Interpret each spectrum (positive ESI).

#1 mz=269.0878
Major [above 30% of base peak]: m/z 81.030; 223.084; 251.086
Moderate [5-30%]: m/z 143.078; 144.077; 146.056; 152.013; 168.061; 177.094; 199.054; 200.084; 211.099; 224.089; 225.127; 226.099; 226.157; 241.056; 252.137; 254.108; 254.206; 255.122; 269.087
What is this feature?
Neutral losses: C2H4 to 241.056, CH2O2 to 223.084. RT 1.7 min.

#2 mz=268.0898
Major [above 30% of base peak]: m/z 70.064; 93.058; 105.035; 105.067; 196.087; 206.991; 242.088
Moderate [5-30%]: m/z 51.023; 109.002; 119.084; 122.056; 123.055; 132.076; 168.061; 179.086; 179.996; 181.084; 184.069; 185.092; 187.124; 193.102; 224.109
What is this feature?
Fragments with one fitting formula: 70.064 C4H8N+, 51.023 C4H3+. RT 1.8 min.

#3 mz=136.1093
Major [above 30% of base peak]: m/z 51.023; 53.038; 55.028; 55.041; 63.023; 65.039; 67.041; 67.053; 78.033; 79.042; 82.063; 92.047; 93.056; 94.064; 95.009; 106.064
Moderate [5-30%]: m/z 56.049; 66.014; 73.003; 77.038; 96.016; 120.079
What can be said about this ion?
Fragments with one fitting formula: 56.049 C3H6N+. RT 1.8 min.

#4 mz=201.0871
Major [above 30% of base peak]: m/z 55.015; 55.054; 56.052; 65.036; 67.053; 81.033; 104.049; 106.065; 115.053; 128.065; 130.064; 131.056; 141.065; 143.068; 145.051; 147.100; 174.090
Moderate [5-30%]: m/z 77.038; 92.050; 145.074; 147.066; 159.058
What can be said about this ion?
Neutral losses: C2H4O2 to 141.065. Ion formula probably C11H14NaO2+. Another ion of the same compound would help confirm this. Much of the strong signal is not assigned to this ion. RT 1.9 min.

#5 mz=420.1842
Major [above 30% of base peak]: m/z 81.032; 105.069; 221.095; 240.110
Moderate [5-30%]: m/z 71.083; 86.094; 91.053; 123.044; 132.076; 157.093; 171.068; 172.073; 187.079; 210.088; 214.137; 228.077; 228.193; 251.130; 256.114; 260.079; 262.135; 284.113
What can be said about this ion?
Formula candidates: C22H25F3N3O2+ (91% of fragment height). If right, neutral C22H24F3N3O2, [M+H]+. RT 1.9 min.

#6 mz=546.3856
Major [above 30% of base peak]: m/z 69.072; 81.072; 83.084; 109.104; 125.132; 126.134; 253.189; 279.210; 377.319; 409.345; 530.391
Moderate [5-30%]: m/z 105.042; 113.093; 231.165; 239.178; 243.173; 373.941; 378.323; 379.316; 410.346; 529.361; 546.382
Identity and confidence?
Neutral losses: NH3 to 529.361. Fragments with one fitting formula: 125.132 C9H17+, 83.084 C6H11+. RT 3.6 min.

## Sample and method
Organism or sample type: Antarctic bacteria
Acquired on: Agilent QTOF
Study design: Antarctic bacterial strains were grown in several culture media and exposed to elicitors (sodium nitroprusside, lipopolysaccharide, coculture) to activate silent secondary metabolite production. Ethyl acetate extracts were profiled by LC-QTOF-MS/MS and molecular networking, with uninoculated media as controls.
Dataset: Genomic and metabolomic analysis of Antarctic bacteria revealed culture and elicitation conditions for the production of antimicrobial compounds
Keywords: Metabolome, Antarctic, Bacteria
MassIVE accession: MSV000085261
